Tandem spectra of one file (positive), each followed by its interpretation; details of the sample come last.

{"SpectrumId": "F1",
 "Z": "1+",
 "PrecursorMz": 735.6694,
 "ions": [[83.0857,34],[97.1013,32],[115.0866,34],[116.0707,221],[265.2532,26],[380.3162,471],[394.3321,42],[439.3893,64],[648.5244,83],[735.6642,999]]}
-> Small ions: 116.0707 C5H10NO2+, 115.0866 C5H11N2O+, 97.1013 C7H13+, 83.0857 C6H11+. No confident formula. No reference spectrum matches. Retention time: 11.8 min.

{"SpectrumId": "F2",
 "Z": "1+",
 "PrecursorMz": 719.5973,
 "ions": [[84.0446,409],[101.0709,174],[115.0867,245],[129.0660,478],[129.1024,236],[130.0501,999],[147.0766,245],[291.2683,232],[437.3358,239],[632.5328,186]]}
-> Tentative composition C43H79N2O6+. Retention time: 11.8 min.
Peak formulas, by exact mass: 84.0446 C4H6NO+; 101.0709 C4H9N2O+; 115.0867 C5H11N2O+; 129.0660 C5H9N2O2+; 129.1024 C6H13N2O+; 130.0501 C5H8NO3+; 147.0766 C5H11N2O3+; 291.2683 C20H35O+
Chance of each structure for C43H78N2O6 [M+H]+: CCCCCCCCC=CCCCCCCCC(=O)OC(CCCCCCCC=CCCCCCCCC)CC(=O)NC(CCC(N)=O)C(=O)O (in silico) 0.11; CCCCCCCCC=CCCCCCCCC(=O)OC(C=CCCCCCCCC)CCCCCCCCC(=O)NC(CCC(N)=O)C(=O)O (in silico) 0.03; CCCCCCC=CCCCCCCCC(=O)OC(CCCC=CCCCCCCCC)CCCCCCCC(=O)NC(CCC(N)=O)C(=O)O (in silico) 0.03; something else 0.83

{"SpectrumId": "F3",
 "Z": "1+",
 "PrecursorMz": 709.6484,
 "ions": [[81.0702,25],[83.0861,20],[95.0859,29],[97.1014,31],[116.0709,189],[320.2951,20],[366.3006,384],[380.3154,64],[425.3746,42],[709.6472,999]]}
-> Small ions: 116.0709 C5H10NO2+, 97.1014 C7H13+, 95.0859 C7H11+, 83.0861 C6H11+, 81.0702 C6H9+. Formula candidates: C43H85N2O5+ 0.14. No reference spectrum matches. Retention time: 11.8 min.

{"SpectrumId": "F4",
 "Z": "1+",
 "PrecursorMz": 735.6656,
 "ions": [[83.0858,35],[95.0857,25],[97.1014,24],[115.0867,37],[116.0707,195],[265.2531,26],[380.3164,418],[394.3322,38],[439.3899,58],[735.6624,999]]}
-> Small ions: 116.0707 C5H10NO2+, 115.0867 C5H11N2O+, 97.1014 C7H13+, 95.0857 C7H11+, 83.0858 C6H11+. No confident formula. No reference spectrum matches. Retention time: 11.9 min.

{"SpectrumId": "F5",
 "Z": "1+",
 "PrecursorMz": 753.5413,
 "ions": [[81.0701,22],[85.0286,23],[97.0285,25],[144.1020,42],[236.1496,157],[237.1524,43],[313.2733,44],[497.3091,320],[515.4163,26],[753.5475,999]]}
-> Small ions: 144.1020 C7H14NO2+, 97.0285 C5H5O2+, 85.0286 C4H5O2+, 81.0701 C6H9+. No confident formula. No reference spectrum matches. Retention time: 11.9 min.

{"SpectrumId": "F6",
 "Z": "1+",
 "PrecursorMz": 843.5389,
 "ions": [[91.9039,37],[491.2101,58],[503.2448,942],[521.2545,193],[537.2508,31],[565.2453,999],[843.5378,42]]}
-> Likely formula C53H70N4O5 ([M+H]+, ion C53H71N4O5+). Retention time: 11.9 min.
Peak formulas, by exact mass: 503.2448 C32H31N4O2+; 521.2545 C32H33N4O3+; 565.2453 C33H33N4O5+; 843.5378 C53H71N4O5+ precursor
Chance of each structure for C53H70N4O5 [M+H]+: Aristophyll-C, C=Cc1c(C)c2cc3nc(c4c5[nH]c(cc6nc(cc1[nH]2)C(C)=C6CC)c(C)c5C(=O)OC4=O)C(CCC(=O)OCC=C(C)CCCC(C)CCCC(C)CCCC(C)C)C3C 0.39; C=CC1=C(C)c2cc3[nH]c(c4c5[nH]c(cc6nc(cc1n2)C(C)=C6CC)c(C)c5C(=O)OC4=O)C(CCC(=O)OCC(C)=CCCC(C)CCCC(C)CCCC(C)CC)C3C 0.05; something else 0.56

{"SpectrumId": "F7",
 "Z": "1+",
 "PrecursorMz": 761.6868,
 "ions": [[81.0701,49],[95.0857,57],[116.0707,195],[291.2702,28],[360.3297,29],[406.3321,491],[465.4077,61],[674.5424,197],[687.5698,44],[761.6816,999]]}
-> Small ions: 116.0707 C5H10NO2+, 95.0857 C7H11+, 81.0701 C6H9+. No confident formula. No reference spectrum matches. Retention time: 11.9 min.

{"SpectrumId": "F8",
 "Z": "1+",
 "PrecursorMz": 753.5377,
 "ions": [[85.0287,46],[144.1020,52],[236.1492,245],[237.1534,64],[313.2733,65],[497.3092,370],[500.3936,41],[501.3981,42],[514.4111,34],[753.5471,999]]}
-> Small ions: 144.1020 C7H14NO2+, 85.0287 C4H5O2+. No confident formula. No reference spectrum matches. Retention time: 11.9 min.

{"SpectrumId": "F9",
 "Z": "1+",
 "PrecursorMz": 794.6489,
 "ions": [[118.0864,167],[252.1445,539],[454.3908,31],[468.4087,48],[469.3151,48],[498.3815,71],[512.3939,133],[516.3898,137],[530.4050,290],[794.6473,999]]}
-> Tentative composition C47H88NO8+. Retention time: 11.9 min.
Peak formulas, by exact mass: 118.0864 C5H12NO2+; 252.1445 C10H22NO6+; 454.3908 C27H52NO4+; 469.3151 C26H45O7+; 498.3815 C28H52NO6+; 512.3939 C29H54NO6+; 516.3898 C28H54NO7+; 530.4050 C29H56NO7+; 794.6473 C47H88NO8+ precursor

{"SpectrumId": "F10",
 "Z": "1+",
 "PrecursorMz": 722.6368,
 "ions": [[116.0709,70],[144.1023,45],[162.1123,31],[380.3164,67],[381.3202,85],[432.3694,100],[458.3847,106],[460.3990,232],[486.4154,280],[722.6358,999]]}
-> Small ions: 144.1023 C7H14NO2+, 116.0709 C5H10NO2+. No confident formula. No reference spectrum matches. Retention time: 11.9 min.

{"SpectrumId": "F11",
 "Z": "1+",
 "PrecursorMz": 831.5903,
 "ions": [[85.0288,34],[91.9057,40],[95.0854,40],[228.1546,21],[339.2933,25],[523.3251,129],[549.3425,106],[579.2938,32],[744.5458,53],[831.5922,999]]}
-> Small ions: 95.0854 C7H11+, 85.0288 C4H5O2+. No confident formula. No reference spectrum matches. Retention time: 11.9 min.

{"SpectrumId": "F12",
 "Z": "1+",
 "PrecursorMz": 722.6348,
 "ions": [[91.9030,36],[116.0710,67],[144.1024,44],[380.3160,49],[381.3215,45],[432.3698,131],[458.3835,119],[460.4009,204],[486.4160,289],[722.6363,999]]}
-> Small ions: 144.1024 C7H14NO2+, 116.0710 C5H10NO2+. No confident formula. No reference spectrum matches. Retention time: 11.9 min.

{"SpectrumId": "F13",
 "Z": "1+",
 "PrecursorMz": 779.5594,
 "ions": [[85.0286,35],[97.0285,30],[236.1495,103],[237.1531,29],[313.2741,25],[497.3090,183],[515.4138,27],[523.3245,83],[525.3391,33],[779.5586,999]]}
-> Small ions: 97.0285 C5H5O2+, 85.0286 C4H5O2+. No confident formula. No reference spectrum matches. Retention time: 11.9 min.

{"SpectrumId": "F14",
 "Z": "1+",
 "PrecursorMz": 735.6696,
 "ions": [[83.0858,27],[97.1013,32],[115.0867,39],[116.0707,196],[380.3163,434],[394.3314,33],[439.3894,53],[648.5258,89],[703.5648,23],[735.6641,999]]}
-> Small ions: 116.0707 C5H10NO2+, 115.0867 C5H11N2O+, 97.1013 C7H13+, 83.0858 C6H11+. No confident formula. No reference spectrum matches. Retention time: 11.9 min.

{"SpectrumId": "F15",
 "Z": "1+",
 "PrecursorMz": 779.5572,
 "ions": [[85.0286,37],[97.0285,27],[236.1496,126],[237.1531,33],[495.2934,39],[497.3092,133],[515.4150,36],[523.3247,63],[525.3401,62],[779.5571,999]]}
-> Small ions: 97.0285 C5H5O2+, 85.0286 C4H5O2+. No confident formula. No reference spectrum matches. Retention time: 11.9 min.

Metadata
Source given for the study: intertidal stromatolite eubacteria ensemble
Instrument: Q Exactive
Preparation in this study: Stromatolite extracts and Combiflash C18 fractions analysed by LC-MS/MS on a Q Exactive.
Sample: setting: intertidal pool; flag: 7; material: stromatolite
Title: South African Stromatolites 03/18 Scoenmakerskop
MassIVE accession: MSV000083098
